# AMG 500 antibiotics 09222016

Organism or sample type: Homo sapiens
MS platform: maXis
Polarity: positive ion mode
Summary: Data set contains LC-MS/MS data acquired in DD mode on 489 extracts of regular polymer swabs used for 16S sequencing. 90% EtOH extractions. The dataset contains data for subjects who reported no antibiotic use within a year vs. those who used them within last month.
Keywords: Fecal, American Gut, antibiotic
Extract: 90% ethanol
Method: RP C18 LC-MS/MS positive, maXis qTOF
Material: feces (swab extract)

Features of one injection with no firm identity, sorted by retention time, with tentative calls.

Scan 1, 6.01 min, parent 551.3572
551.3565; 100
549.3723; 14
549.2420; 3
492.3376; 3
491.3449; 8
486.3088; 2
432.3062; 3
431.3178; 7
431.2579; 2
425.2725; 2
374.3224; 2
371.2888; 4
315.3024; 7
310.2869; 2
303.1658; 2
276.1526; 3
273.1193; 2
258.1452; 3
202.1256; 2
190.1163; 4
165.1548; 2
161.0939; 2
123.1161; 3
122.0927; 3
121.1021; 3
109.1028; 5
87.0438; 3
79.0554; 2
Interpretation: Fragments with one fitting formula: 123.1161 C9H15+, 87.0438 C4H7O2+. No formula scored well. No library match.

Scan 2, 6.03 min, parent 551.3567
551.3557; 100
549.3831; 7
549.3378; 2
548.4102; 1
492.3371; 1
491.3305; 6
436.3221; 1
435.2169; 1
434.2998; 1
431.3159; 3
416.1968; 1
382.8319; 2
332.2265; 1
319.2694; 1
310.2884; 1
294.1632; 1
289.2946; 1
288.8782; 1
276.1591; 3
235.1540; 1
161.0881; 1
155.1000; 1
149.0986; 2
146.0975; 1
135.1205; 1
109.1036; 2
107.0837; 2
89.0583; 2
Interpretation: No formula scored well. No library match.

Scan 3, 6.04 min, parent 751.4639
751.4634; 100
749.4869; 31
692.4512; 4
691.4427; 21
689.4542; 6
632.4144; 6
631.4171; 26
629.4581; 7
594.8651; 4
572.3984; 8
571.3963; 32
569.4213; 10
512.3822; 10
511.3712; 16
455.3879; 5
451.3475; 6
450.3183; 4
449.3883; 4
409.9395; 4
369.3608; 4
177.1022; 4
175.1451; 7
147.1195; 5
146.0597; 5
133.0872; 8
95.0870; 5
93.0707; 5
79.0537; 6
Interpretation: Best ion formula, uncertain: C41H67O12+.

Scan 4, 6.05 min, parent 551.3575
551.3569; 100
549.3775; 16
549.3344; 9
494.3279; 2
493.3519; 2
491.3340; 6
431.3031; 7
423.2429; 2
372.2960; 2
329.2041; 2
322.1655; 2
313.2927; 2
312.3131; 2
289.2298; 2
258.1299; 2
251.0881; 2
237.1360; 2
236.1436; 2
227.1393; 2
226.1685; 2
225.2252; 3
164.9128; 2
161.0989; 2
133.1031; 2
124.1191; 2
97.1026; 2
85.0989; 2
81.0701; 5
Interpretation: Neutral losses: C2H4O2 to 491.3340. Fragments with one fitting formula: 81.0701 C6H9+. No formula scored well. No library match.

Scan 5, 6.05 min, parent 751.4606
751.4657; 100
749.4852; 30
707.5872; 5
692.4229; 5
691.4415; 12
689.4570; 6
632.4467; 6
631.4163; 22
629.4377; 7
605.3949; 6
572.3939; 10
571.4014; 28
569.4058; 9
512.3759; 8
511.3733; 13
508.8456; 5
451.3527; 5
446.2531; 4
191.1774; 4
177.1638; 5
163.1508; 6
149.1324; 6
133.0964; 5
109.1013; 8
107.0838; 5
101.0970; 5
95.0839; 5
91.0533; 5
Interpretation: Fragments with one fitting formula: 149.1324 C11H17+, 133.0964 C5H13N2O2+, 109.1013 C8H13+, 91.0533 C7H7+. Often a marker: 91.0533 (benzyl or tropylium); isomers are possible. No formula scored well. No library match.

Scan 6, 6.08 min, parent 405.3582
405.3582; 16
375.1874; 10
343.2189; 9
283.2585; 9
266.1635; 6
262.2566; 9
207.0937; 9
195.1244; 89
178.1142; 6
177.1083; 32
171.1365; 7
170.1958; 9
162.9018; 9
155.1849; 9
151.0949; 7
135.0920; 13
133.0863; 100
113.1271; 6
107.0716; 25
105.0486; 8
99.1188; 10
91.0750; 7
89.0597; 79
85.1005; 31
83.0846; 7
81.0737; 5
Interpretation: C23H49O5+; most likely C23H48O5 as [M+H]+. No structure assigned. A better scan would help confirm this.
Chance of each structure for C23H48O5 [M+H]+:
- 2-[2-[2-(2-pentadecoxyethoxy)ethoxy]ethoxy]ethanol, CCCCCCCCCCCCCCCOCCOCCOCCOCCO, p=0.39
- other, p=0.61
Fragment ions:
- 83.0846 = C6H11+
- 85.1005 = C6H13+
- 91.0750 = C4H11O2+
- 171.1365 = C10H19O2+
- 405.3582 = C23H49O5+ (precursor)

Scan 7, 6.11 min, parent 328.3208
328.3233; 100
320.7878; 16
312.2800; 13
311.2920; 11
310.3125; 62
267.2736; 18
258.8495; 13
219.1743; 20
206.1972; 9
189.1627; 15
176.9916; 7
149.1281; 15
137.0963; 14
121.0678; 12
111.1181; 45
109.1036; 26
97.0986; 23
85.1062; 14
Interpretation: No formula scored well. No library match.

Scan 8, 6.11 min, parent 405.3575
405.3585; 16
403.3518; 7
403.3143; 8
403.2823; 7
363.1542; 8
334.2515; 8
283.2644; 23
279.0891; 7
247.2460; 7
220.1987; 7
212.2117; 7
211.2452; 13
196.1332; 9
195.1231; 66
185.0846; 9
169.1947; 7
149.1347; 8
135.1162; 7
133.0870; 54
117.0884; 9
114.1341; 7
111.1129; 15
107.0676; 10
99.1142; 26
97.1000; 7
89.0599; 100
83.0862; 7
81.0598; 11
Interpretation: [M+H]+ of C23H48O5; a weak lead is 2-[2-[2-(2-pentadecoxyethoxy)ethoxy]ethoxy]ethanol, CCCCCCCCCCCCCCCOCCOCCOCCOCCO or something close to it. Likely class: Organooxygen compounds. A better scan would help confirm this.
Chance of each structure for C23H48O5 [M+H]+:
- 2-[2-[2-(2-pentadecoxyethoxy)ethoxy]ethoxy]ethanol, CCCCCCCCCCCCCCCOCCOCCOCCOCCO, p=0.64
- other, p=0.36
Fragment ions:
- 83.0862 = C6H11+
- 97.1000 = C7H13+
- 135.1162 = C10H15+
- 169.1947 = C12H25+
- 195.1231 = C8H19O5+

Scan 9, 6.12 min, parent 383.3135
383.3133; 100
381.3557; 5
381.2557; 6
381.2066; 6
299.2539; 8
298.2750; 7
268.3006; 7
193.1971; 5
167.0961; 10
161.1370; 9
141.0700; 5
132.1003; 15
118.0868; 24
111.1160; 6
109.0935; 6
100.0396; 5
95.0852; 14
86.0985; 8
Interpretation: Fragments with one fitting formula: 141.0700 C11H9+, 118.0868 C5H12NO2+, 111.1160 C8H15+, 100.0396 C4H6NO2+, 95.0852 C7H11+. No formula scored well. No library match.

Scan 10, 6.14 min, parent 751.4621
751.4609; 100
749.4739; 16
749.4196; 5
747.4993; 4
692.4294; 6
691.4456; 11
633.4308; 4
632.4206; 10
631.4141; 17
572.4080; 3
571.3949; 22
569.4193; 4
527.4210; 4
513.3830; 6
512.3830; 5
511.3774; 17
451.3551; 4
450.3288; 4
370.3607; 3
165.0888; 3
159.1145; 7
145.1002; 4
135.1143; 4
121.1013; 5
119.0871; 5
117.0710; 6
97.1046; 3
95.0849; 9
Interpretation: Neutral losses: C6H12O6 to 571.3949. Fragments with one fitting formula: 145.1002 C11H13+, 121.1013 C9H13+, 95.0849 C7H11+. No formula scored well. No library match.

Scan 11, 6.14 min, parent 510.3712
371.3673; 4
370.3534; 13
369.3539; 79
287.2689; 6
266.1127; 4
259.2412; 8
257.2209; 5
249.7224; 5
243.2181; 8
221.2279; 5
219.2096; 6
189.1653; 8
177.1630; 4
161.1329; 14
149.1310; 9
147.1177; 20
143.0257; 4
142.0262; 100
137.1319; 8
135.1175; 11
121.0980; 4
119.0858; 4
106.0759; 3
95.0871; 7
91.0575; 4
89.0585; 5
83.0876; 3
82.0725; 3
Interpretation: Best ion formula, uncertain: C29H53NO4P+. A better scan would help confirm this.
Chance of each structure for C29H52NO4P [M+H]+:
- CC(C)CCCC(C)C1CCC2C3CC=C4CC(OP(=O)(O)OCCN)CCC4(C)C3CCC12C, p=0.14
- other, p=0.86
Fragment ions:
- 137.1319 = C10H17+
- 142.0262 = C2H9NO4P+
- 161.1329 = C12H17+
- 219.2096 = C16H27+
- 259.2412 = C19H31+

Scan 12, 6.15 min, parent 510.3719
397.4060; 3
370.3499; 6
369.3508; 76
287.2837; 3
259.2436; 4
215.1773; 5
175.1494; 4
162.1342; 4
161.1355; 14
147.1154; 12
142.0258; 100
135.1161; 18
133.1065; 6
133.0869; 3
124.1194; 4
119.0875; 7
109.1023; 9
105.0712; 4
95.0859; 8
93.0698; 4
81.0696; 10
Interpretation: Best ion formula, uncertain: C29H53NO4P+. A better scan would help confirm this.
Chance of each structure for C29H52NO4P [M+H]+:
- CC(C)CCCC(C)C1CCC2C3CC=C4CC(OP(=O)(O)OCCN)CCC4(C)C3CCC12C, p=0.14
- other, p=0.86
Fragment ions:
- 81.0696 = C6H9+
- 93.0698 = C7H9+
- 95.0859 = C7H11+
- 135.1161 = C10H15+
- 142.0258 = C2H9NO4P+
- 369.3508 = C27H45+

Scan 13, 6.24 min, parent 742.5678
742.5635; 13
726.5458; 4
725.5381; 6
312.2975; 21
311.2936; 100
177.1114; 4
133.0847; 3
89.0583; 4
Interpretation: [M+NH4]+ of C38H76O12; a weak lead is CCCCCCCCCCCCCCCCCC(=O)OCCOCCOCCOCCOCCOCCOCCOCCOCCOCCO or something close to it.
Chance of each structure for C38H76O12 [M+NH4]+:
- CCCCCCCCCCCCCCCCCC(=O)OCCOCCOCCOCCOCCOCCOCCOCCOCCOCCO, p=0.69
- other, p=0.31
Fragment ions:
- 177.1114 = C8H17O4+
- 311.2936 = C20H39O2+
- 725.5381 = C38H77O12+ loss of NH3
- 742.5635 = C38H80NO12+ (precursor)

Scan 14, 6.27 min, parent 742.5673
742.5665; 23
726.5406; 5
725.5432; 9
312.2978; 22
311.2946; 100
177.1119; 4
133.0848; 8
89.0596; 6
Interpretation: [M+NH4]+ of C38H76O12; a weak lead is CCCCCCCCCCCCCCCCCC(=O)OCCOCCOCCOCCOCCOCCOCCOCCOCCOCCO or something close to it.
Chance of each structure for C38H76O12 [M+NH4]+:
- CCCCCCCCCCCCCCCCCC(=O)OCCOCCOCCOCCOCCOCCOCCOCCOCCOCCO, p=0.69
- other, p=0.31
Fragment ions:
- 89.0596 = C4H9O2+
- 133.0848 = C6H13O3+
- 311.2946 = C20H39O2+
- 742.5665 = C38H80NO12+ (precursor)

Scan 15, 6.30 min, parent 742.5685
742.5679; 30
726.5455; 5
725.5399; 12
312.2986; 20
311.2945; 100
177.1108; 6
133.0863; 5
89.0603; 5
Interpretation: [M+NH4]+ of C38H76O12; a weak lead is CCCCCCCCCCCCCCCCCC(=O)OCCOCCOCCOCCOCCOCCOCCOCCOCCOCCO or something close to it.
Chance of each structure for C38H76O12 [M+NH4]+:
- CCCCCCCCCCCCCCCCCC(=O)OCCOCCOCCOCCOCCOCCOCCOCCOCCOCCO, p=0.69
- other, p=0.31
Fragment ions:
- 89.0603 = C4H9O2+
- 133.0863 = C6H13O3+
- 177.1108 = C8H17O4+
- 311.2945 = C20H39O2+
- 725.5399 = C38H77O12+ loss of NH3
- 742.5679 = C38H80NO12+ (precursor)

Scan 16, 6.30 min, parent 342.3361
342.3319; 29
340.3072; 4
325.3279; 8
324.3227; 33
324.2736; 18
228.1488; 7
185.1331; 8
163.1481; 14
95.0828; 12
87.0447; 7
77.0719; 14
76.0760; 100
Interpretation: Best ion formula, uncertain: C21H44NO2+. A better scan would help confirm this.
Chance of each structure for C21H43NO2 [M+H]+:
- N-(2-hydroxypropyl)octadecanamide, CCCCCCCCCCCCCCCCCC(=O)NCC(C)O, p=0.11
- N-(3-hydroxypropyl)octadecanamide, CCCCCCCCCCCCCCCCCC(=O)NCCCO, p=0.05
- other, p=0.84
Fragment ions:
- 76.0760 = C3H10NO+
- 87.0447 = C4H7O2+
- 163.1481 = C12H19+
- 342.3319 = C21H44NO2+ (precursor)

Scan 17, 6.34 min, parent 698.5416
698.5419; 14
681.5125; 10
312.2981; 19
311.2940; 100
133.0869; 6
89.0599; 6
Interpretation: [M+NH4]+ of C36H72O11; probably CCCCCCCCCCCCCCCCCC(=O)OCCOCCOCCOCCOCCOCCOCCOCCOCCO or a near isomer.
Chance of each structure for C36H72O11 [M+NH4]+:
- CCCCCCCCCCCCCCCCCC(=O)OCCOCCOCCOCCOCCOCCOCCOCCOCCO, p=0.70
- other, p=0.30
Fragment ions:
- 89.0599 = C4H9O2+
- 311.2940 = C20H39O2+
- 681.5125 = C36H73O11+ loss of NH3
- 698.5419 = C36H76NO11+ (precursor)

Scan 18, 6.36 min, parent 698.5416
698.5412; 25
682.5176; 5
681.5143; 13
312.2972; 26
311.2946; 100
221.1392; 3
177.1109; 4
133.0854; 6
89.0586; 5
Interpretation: [M+NH4]+ of C36H72O11; probably CCCCCCCCCCCCCCCCCC(=O)OCCOCCOCCOCCOCCOCCOCCOCCOCCO or a near isomer.
Chance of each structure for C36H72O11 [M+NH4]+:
- CCCCCCCCCCCCCCCCCC(=O)OCCOCCOCCOCCOCCOCCOCCOCCOCCO, p=0.70
- other, p=0.30
Fragment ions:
- 89.0586 = C4H9O2+
- 133.0854 = C6H13O3+
- 177.1109 = C8H17O4+
- 311.2946 = C20H39O2+
- 681.5143 = C36H73O11+ loss of NH3
- 698.5412 = C36H76NO11+ (precursor)

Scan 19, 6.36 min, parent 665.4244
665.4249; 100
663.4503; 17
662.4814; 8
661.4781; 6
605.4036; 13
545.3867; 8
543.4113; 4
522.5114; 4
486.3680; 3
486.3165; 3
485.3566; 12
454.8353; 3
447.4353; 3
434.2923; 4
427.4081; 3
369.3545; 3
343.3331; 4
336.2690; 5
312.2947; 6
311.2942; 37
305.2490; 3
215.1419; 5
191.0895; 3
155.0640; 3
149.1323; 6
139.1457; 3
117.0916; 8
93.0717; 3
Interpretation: Best ion formula, uncertain: C37H61O10+. A better scan would help confirm this.
